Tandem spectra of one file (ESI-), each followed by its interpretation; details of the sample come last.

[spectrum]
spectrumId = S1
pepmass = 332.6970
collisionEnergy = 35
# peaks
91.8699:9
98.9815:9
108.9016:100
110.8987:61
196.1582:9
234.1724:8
Likely inorganic or metal-containing ion. (p = 0.65). Eluted at 21.9 min.

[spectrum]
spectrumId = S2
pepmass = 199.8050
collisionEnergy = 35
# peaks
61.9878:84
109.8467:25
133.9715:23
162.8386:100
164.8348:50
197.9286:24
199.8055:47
Likely inorganic or metal-containing ion. This scan alone may not settle the call. (p = 0.78). Eluted at 22.0 min.

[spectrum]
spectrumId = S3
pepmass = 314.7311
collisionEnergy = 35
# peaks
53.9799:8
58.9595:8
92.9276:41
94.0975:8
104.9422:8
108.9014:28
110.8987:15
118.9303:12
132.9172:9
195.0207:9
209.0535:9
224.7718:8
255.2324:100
Likely inorganic or metal-containing ion. (p = 0.80). Eluted at 22.0 min.

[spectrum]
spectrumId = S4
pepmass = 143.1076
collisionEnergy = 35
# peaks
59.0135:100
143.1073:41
Ion C8H15O2-, likely [M-H]- of C8H16O2; structure open. (p = 0.77). Eluted at 22.0 min.
Peaks: 143.1073: C8H15O2- precursor; 59.0135: C2H3O2- (loss of C6H12)
Ranked candidates for C8H16O2 [M-H]-: Hexyl acetate, CCCCCCOC(C)=O: 0.25; none of these: 0.75

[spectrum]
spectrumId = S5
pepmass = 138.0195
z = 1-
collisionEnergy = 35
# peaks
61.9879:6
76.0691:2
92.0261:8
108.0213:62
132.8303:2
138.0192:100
Ion C6H4NO3-, likely [M-H]- of C6H5NO3; structure open. Eluted at 22.0 min.

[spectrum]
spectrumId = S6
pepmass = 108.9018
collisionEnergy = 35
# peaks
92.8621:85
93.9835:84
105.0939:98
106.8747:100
Likely inorganic or metal-containing ion. (p = 0.65). Eluted at 22.0 min.

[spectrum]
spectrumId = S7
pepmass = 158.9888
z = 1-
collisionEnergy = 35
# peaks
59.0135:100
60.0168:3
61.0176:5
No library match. Tentative formulas, best first: C3H8ClO3S- (score 0.11, explains 61%). Eluted at 22.0 min.

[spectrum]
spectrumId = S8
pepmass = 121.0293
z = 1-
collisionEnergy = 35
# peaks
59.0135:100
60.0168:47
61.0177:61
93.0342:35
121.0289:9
Ion C7H5O2-, likely [M-H]- of C7H6O2; structure open. Eluted at 22.0 min.

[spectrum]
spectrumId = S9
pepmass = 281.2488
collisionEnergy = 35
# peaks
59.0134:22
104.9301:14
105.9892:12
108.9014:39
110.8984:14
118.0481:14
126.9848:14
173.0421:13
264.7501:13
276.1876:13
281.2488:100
Composition C18H33O2-; not identified further. This scan alone may not settle the call. Much of the strong signal is not assigned to this ion. Eluted at 22.0 min.

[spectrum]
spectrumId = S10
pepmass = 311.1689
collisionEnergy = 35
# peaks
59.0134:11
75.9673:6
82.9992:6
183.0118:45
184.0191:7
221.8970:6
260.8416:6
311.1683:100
Ion C17H27O3S-, likely [M-H]- of C17H28O3S; structure open. Class: Benzene and substituted derivatives. This scan alone may not settle the call. (p = 0.93). Eluted at 22.0 min.
Peaks: 311.1683: C17H27O3S- precursor; 184.0191: C8H8O3S-•; 183.0118: C8H7O3S-; 59.0134: C2H3O2-
Ranked candidates for C17H28O3S [M-H]-: 4-undecan-3-ylbenzenesulfonic acid, CCCCCCCCC(CC)c1ccc(S(=O)(=O)O)cc1: 0.12; 4-undecan-6-ylbenzenesulfonic acid, CCCCCC(CCCCC)c1ccc(S(=O)(=O)O)cc1: 0.10; C11-LAS, CCCCCCC(CCCC)c1ccc(S(=O)(=O)O)cc1: 0.06; 4-undecan-2-ylbenzenesulfonic acid, CCCCCCCCCC(C)c1ccc(S(=O)(=O)O)cc1: 0.06; none of these: 0.66

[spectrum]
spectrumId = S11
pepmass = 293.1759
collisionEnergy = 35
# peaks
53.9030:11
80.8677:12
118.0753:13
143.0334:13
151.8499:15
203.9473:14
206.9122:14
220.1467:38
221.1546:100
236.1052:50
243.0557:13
Composition C17H25O4-; not identified further. This scan alone may not settle the call. (p = 0.98). Eluted at 22.0 min.
Peaks: 236.1052: C13H16O4-•; 221.1546: C14H21O2- (loss of C3H4O2); 220.1467: C14H20O2-•

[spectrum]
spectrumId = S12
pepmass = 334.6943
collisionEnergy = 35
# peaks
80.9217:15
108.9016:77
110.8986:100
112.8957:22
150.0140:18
Likely inorganic or metal-containing ion. (p = 0.80). Eluted at 22.0 min.

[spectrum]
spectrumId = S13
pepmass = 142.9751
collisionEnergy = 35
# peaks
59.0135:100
Ion formula probably C2H4ClO5-. Another ion of the same compound would help confirm this. (p = 0.66) The spectrum may be mixed. Eluted at 22.0 min.

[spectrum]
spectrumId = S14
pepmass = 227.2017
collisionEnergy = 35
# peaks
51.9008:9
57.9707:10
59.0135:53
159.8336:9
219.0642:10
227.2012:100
Ion C14H27O2-, likely [M-H]- of C14H28O2; structure open. (p = 0.78). Eluted at 22.0 min.
Peaks: 227.2012: C14H27O2- precursor; 59.0135: C2H3O2-
Ranked candidates for C14H28O2 [M-H]-: Dodecyl acetate, CCCCCCCCCCCCOC(C)=O: 0.25; dodecan-6-yl acetate, CCCCCCC(CCCCC)OC(C)=O: 0.04; 10-methylundecyl acetate, CC(=O)OCCCCCCCCCC(C)C: 0.03; none of these: 0.68

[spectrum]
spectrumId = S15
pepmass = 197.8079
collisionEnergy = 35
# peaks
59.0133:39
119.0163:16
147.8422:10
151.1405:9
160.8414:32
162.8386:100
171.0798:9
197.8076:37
Likely inorganic or metal-containing ion. (p = 0.80). Eluted at 22.0 min.

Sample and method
Organism or sample type: Vibrio cholerae
MS platform: Thermo Fusion Orbitrap
Strain: N16961 background
Method: hilic neg
Material: bacterial cells
This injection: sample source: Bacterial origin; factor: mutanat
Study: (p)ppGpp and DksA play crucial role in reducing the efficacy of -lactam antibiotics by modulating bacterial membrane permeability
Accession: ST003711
